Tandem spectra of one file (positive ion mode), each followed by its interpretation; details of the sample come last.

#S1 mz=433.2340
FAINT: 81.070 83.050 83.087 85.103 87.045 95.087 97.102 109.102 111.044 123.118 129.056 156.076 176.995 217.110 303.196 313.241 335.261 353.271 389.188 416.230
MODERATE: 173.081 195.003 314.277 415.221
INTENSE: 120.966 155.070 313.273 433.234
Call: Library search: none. No formula scored well. By mass alone: 155.070 C8H11O3+, 111.044 C6H7O2+, 81.070 C6H9+. Elutes at 3.7 min.

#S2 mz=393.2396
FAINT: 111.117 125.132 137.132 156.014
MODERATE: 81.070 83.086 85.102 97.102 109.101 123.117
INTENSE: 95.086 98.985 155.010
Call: Ion formula C19H38O6P+; adduct and structure open. Elutes at 3.6 min.
Annotated peaks: 81.070 = C6H9+; 83.086 = C6H11+; 85.102 = C6H13+; 95.086 = C7H11+; 97.102 = C7H13+; 98.985 = H4O4P+; 109.101 = C8H13+; 123.117 = C9H15+; 155.010 = C3H8O5P+

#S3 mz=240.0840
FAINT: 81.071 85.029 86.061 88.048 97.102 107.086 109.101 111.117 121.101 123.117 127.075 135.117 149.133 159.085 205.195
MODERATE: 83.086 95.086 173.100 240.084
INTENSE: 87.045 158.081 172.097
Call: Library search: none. Tentative formulas, best first: C9H15NNaO5+ (score 0.14, explains 75%). By mass alone: 172.097 C8H14NO3+, 158.081 C7H12NO3+, 87.045 C4H7O2+, 83.086 C6H11+. Elutes at 3.7 min.

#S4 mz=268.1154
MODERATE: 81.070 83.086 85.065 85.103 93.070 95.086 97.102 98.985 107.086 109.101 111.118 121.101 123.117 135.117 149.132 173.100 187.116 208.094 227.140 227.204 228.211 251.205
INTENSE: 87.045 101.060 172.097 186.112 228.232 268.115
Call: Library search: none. No formula scored well. By mass alone: 172.097 C8H14NO3+, 109.101 C8H13+, 107.086 C8H11+, 101.060 C5H9O2+, 97.102 C7H13+, 95.086 C7H11+, 93.070 C7H9+, 87.045 C4H7O2+, 85.065 C5H9O+, 83.086 C6H11+, 81.070 C6H9+. Elutes at 3.6 min.

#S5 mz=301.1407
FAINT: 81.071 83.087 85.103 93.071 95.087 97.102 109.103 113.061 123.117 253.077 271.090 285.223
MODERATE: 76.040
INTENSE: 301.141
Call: Ion formula C11H26O7P+; adduct and structure open. Possibly formed in the source. Elutes at 3.6 min.

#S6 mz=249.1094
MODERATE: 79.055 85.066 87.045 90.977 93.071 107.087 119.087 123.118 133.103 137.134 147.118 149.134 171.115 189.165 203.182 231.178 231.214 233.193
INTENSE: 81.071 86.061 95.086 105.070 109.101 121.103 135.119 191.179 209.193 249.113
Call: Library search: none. No formula scored well. By mass alone: 109.101 C8H13+, 105.070 C8H9+, 95.086 C7H11+. Elutes at 3.5 min.

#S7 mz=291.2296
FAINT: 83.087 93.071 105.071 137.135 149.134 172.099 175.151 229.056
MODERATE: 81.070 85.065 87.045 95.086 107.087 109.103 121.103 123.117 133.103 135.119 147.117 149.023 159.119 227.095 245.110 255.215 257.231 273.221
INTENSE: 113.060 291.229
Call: Ion formula C17H32NaO2+; adduct and structure open. This ion alone may not settle the call. Elutes at 3.7 min.

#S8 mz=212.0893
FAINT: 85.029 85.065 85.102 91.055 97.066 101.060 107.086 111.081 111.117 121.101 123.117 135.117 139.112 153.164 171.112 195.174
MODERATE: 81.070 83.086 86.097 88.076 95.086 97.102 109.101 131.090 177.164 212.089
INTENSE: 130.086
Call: Likely formula C8H15NO4 ([M+Na]+, ion C8H15NNaO4+). Elutes at 3.5 min.
Candidates for C8H15NO4 [M+Na]+, with the chance of each: CC(=O)OCCN(CCO)C(C)=O (in silico) 0.15; other 0.85
Annotated peaks: 81.070 = C6H9+; 83.086 = C6H11+; 86.097 = C5H12N+; 88.076 = C4H10NO+; 91.055 = C7H7+; 95.086 = C7H11+; 97.102 = C7H13+; 109.101 = C8H13+; 130.086 = C6H12NO2+ (C2H3NaO2 lost); 212.089 = precursor

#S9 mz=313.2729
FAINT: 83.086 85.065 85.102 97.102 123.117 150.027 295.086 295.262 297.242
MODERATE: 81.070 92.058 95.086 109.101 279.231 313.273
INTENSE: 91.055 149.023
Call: Tentatively the lipid MG 16:0 (C19H38O4, [M+H-H2O]+). Elutes at 3.6 min.
Annotated peaks: 81.070 = C6H9+; 83.086 = C6H11+; 91.055 = C7H7+; 95.086 = C7H11+; 109.101 = C8H13+; 279.231 = C18H31O2+ (CH6O lost); 313.273 = precursor

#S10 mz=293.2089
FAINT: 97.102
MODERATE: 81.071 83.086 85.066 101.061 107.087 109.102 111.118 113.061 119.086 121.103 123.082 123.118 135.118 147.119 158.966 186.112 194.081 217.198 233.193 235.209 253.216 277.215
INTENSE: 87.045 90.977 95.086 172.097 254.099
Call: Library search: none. No formula scored well. By mass alone: 109.102 C8H13+, 95.086 C7H11+, 87.045 C4H7O2+, 83.086 C6H11+. Elutes at 3.5 min.

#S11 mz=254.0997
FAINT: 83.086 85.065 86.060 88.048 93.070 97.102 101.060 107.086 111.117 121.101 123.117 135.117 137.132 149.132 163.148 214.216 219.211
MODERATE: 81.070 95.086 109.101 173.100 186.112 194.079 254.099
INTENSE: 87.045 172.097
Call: Tentatively 2-[acetyl(2-acetyloxyethyl)amino]ethyl acetate, CC(=O)OCCN(CCOC(C)=O)C(C)=O (C10H17NO5, [M+Na]+). Elutes at 3.5 min.
Candidates for C10H17NO5 [M+Na]+, with the chance of each: 2-[acetyl(2-acetyloxyethyl)amino]ethyl acetate, CC(=O)OCCN(CCOC(C)=O)C(C)=O 0.61; other 0.39
Annotated peaks: 81.070 = C6H9+; 83.086 = C6H11+; 87.045 = C4H7O2+; 95.086 = C7H11+; 97.102 = C7H13+; 101.060 = C5H9O2+; 109.101 = C8H13+; 121.101 = C9H13+; 123.117 = C9H15+; 172.097 = C8H14NO3+ (C2H3NaO2 lost); 186.112 = C9H16NO3+ (CHNaO2 lost); 194.079 = C8H13NNaO3+ (C2H4O2 lost); 254.099 = precursor

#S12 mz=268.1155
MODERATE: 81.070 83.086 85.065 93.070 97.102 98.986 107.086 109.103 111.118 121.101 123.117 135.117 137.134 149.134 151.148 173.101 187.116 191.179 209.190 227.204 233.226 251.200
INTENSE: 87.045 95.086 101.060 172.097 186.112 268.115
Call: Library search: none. Tentative formulas, best first: C11H19NNaO5+ (score 0.08, explains 74%). By mass alone: 172.097 C8H14NO3+, 107.086 C8H11+, 101.060 C5H9O2+, 97.102 C7H13+, 95.086 C7H11+, 93.070 C7H9+, 87.045 C4H7O2+, 85.065 C5H9O+, 83.086 C6H11+, 81.070 C6H9+. Elutes at 3.7 min.

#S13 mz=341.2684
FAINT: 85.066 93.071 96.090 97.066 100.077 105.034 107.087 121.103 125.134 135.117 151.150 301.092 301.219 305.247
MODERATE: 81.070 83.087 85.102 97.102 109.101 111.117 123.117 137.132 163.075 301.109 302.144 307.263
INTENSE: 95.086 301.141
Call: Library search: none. No formula scored well. By mass alone: 137.132 C10H17+, 123.117 C9H15+, 111.117 C8H15+, 109.101 C8H13+, 97.102 C7H13+, 95.086 C7H11+, 85.102 C6H13+, 81.070 C6H9+. Elutes at 3.7 min.

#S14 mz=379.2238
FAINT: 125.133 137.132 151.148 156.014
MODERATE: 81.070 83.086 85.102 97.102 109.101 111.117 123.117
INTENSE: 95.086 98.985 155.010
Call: Ion formula probably C18H36O6P+. This ion alone may not settle the call. Elutes at 3.5 min.
Annotated peaks: 81.070 = C6H9+; 83.086 = C6H11+; 85.102 = C6H13+; 95.086 = C7H11+; 97.102 = C7H13+; 98.985 = H4O4P+; 109.101 = C8H13+; 111.117 = C8H15+; 123.117 = C9H15+; 137.132 = C10H17+; 155.010 = C3H8O5P+

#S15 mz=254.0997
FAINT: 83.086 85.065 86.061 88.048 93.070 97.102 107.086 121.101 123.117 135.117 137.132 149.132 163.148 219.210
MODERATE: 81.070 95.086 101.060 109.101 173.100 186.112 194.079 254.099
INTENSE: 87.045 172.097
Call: Tentatively 2-[acetyl(2-acetyloxyethyl)amino]ethyl acetate, CC(=O)OCCN(CCOC(C)=O)C(C)=O (C10H17NO5, [M+Na]+). Elutes at 3.7 min.
Candidates for C10H17NO5 [M+Na]+, with the chance of each: 2-[acetyl(2-acetyloxyethyl)amino]ethyl acetate, CC(=O)OCCN(CCOC(C)=O)C(C)=O 0.62; other 0.38
Annotated peaks: 81.070 = C6H9+; 83.086 = C6H11+; 87.045 = C4H7O2+; 95.086 = C7H11+; 97.102 = C7H13+; 101.060 = C5H9O2+; 109.101 = C8H13+; 123.117 = C9H15+; 172.097 = C8H14NO3+ (C2H3NaO2 lost); 186.112 = C9H16NO3+ (CHNaO2 lost); 194.079 = C8H13NNaO3+ (C2H4O2 lost); 254.099 = precursor

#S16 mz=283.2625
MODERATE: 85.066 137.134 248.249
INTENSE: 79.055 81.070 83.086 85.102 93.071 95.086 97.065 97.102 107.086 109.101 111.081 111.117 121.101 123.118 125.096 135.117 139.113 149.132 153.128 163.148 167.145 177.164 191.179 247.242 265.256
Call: Likely formula C18H34O2 ([M+H]+, ion C18H35O2+). Likely class: Fatty Acyls. Elutes at 3.6 min.
Annotated peaks: 79.055 = C6H7+; 81.070 = C6H9+; 83.086 = C6H11+; 85.102 = C6H13+; 95.086 = C7H11+; 97.065 = C6H9O+; 97.102 = C7H13+; 107.086 = C8H11+; 109.101 = C8H13+; 111.081 = C7H11O+; 111.117 = C8H15+; 121.101 = C9H13+; 125.096 = C8H13O+; 135.117 = C10H15+; 149.132 = C11H17+; 153.128 = C10H17O+; 247.242 = C18H31+ (2 H2O lost)

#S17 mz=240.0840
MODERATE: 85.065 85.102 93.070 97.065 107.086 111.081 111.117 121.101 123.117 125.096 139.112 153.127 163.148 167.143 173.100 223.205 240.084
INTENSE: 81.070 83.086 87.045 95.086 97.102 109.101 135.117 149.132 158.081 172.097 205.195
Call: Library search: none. No formula scored well. By mass alone: 172.097 C8H14NO3+, 158.081 C7H12NO3+, 111.081 C7H11O+, 97.065 C6H9O+, 87.045 C4H7O2+, 85.102 C6H13+, 85.065 C5H9O+, 83.086 C6H11+, 81.070 C6H9+. Elutes at 3.5 min.

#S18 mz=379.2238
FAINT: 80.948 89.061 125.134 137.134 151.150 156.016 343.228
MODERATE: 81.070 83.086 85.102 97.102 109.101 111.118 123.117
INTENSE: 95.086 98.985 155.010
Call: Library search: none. Tentative formulas, best first: C18H36O6P+ (score 0.53, explains 68%); C23H32NaO3+ (score 0.09, explains 68%). The first would be C18H35O6P as [M+H]+. Assuming C18H36O6P+: assigned ions: 155.010 C3H8O5P+, 123.117 C9H15+, 109.101 C8H13+, 98.985 H4O4P+, 97.102 C7H13+, 95.086 C7H11+, 85.102 C6H13+, 83.086 C6H11+, 81.070 C6H9+. Elutes at 3.7 min.

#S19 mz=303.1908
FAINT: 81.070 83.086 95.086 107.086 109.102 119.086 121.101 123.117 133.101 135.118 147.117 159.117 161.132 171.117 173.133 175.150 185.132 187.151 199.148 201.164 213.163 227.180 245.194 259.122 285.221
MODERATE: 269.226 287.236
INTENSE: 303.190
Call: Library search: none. No formula scored well. By mass alone: 173.133 C13H17+, 171.117 C13H15+, 161.132 C12H17+, 147.117 C11H15+, 133.101 C10H13+, 123.117 C9H15+, 121.101 C9H13+, 119.086 C9H11+, 109.102 C8H13+, 107.086 C8H11+, 95.086 C7H11+, 81.070 C6H9+. Elutes at 3.7 min.

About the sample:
Species: Rothia sp.
Instrument: Q-Exactive
Preparation in this study: Methanol extracts of Rothia isolates analysed by non-targeted LC-MS/MS on a Q-Exactive.
Run details: extract: methanol; strain: isolate 32
Project: Rothia Isolates
Accession: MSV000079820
